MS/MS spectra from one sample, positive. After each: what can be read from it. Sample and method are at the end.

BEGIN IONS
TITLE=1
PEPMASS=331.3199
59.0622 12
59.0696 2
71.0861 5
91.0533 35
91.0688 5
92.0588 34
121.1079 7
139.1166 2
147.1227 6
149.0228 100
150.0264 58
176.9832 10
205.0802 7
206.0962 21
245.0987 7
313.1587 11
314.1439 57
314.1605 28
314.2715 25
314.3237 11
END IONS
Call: Ion formula probably C20H43O3+. This scan alone may not settle the call. Eluted at 3.8 min.

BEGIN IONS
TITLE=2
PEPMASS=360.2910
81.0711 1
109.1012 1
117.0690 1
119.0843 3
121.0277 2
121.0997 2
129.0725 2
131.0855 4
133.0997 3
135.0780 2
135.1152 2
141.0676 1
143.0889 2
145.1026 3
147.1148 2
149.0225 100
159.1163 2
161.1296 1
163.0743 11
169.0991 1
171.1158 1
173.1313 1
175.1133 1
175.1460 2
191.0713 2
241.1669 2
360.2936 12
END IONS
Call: Ion formula C23H38NO2+; adduct and structure open. This scan alone may not settle the call. Some main peaks are unassigned, so the spectrum may be mixed. Eluted at 3.7 min.

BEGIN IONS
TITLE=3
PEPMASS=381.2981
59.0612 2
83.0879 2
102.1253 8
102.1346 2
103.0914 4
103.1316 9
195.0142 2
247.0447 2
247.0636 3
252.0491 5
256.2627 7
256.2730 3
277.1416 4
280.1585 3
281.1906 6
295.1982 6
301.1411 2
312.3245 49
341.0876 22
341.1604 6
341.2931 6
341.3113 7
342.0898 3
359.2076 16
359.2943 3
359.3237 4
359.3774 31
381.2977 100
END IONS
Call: Ion formula probably C21H42NaO4+. Another ion of the same compound would help confirm this. Some main peaks are unassigned, so the spectrum may be mixed. Eluted at 3.7 min.

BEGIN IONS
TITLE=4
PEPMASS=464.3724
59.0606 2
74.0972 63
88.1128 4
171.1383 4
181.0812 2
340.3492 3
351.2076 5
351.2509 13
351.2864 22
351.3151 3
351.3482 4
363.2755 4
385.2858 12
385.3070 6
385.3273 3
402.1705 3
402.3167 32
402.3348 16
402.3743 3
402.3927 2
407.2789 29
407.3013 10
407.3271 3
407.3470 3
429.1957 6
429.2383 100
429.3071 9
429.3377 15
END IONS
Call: Ion formula probably C28H50NO4+. This scan alone may not settle the call. Eluted at 3.9 min.

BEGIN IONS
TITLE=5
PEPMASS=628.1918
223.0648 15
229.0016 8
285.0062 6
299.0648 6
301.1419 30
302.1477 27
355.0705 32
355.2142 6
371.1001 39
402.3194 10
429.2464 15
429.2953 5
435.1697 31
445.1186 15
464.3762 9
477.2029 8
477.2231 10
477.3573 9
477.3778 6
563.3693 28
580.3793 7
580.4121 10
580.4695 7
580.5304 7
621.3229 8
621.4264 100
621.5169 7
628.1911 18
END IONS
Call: Reads as siloxane background ion. This scan alone may not settle the call. (p = 0.90). Eluted at 3.9 min.

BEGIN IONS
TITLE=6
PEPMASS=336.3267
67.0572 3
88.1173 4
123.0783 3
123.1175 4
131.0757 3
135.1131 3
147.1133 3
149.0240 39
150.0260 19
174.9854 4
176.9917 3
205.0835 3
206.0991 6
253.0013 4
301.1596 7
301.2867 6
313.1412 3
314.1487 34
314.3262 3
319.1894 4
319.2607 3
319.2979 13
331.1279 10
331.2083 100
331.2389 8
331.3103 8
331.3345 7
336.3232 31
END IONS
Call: Ion formula C22H42NO+; adduct and structure open. This scan alone may not settle the call. Some main peaks are unassigned, so the spectrum may be mixed. Eluted at 3.8 min.

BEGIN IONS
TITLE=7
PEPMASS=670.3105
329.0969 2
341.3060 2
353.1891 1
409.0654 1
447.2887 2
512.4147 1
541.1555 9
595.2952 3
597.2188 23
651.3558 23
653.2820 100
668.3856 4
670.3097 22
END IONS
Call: Precursor loses NH3 to 653.2820. Candidate ion formulas, none certain: C32H48NO14+ (77% of fragment height). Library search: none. Eluted at 3.7 min.

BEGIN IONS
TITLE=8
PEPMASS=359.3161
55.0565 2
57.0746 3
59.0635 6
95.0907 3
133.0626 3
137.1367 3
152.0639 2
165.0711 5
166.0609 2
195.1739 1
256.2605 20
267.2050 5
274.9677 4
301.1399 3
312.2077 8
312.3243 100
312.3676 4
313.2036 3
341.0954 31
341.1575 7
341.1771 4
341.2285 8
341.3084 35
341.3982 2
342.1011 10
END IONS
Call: Ion formula probably C21H43O4+. This scan alone may not settle the call. Some main peaks are unassigned, so the spectrum may be mixed. Eluted at 3.7 min.

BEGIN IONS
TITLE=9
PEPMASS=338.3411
55.0564 1
57.0728 1
59.0618 11
60.0652 1
60.0827 2
69.0716 1
83.0871 1
97.1017 1
101.0607 1
121.1021 1
123.1154 1
125.0962 1
128.1063 1
135.1162 2
139.1105 1
142.1228 1
149.1321 2
163.1479 1
212.2003 1
226.2162 1
254.2498 1
256.2647 3 C16H34NO+ loss of C6H10
268.2684 1
303.3065 7 C22H39+ loss of H2O + NH3
312.3271 67 C20H42NO+ loss of C2H2
321.1962 1
321.3167 13 C22H41O+ loss of NH3
338.3431 100 C22H44NO+ (precursor)
END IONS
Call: C22H44NO+; most likely C22H43NO as [M+H]+. No structure assigned. (p = 0.75). Eluted at 4.0 min.

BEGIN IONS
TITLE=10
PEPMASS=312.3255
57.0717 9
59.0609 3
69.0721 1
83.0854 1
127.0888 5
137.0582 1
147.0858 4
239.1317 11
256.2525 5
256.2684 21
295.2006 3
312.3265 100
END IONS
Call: Ion formula probably C20H42NO+. Eluted at 3.7 min.

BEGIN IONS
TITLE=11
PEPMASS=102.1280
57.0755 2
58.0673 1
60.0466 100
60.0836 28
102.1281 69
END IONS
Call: Ion formula probably C6H16N+. Some main peaks are unassigned, so the spectrum may be mixed. Eluted at 3.7 min.

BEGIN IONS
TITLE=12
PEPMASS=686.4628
71.0868 1
113.1339 1
149.0231 42 C8H5O3+
167.0329 11 C8H7O4+
205.0874 11 C12H13O3+
261.1456 2
279.1594 49 C16H23O4+
301.1425 23 C18H21O4+
302.1436 1
319.2982 1
331.2127 3
336.3267 2
365.3209 1
383.1464 1
383.2381 1
383.2712 1
383.3282 66
391.2844 100 C24H39O4+
408.3104 2
END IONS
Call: Ion formula probably C40H64NO8+. Another ion of the same compound would help confirm this. (p = 0.74). Eluted at 3.8 min.

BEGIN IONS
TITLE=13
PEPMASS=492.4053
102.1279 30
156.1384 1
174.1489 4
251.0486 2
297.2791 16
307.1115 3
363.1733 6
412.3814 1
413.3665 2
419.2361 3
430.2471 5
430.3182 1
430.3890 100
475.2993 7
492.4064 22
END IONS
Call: Candidate ion formulas, none certain: C30H54NO4+ (70% of fragment height). Top candidate: [M+H]+ of C30H53NO4. Assuming C30H54NO4+: fragments: 297.2791 C19H37O2+, 174.1489 C9H20NO2+, 102.1279 C6H16N+. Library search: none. Eluted at 4.0 min.

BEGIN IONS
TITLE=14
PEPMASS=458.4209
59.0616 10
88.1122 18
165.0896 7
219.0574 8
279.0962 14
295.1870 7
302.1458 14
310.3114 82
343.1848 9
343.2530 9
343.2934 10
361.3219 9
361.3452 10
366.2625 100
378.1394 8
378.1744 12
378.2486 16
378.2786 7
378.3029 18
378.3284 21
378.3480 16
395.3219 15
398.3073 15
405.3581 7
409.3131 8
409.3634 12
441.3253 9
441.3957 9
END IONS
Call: Ion formula probably C27H56NO4+. Some main peaks are unassigned, so the spectrum may be mixed. Eluted at 3.8 min.

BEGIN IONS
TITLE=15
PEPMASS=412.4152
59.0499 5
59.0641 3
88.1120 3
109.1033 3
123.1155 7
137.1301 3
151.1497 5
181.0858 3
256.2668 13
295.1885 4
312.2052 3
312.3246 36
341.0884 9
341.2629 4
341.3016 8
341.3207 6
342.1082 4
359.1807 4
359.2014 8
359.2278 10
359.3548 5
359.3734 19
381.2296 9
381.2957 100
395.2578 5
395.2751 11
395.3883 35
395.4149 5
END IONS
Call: Ion formula probably C26H54NO2+. Some main peaks are unassigned, so the spectrum may be mixed. Eluted at 3.7 min.

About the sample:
Species: Mus musculus
Genotype: Abca1/Abcg1 double knockout, rod specific
Time: 1 year old
Material: retinal tissue
Data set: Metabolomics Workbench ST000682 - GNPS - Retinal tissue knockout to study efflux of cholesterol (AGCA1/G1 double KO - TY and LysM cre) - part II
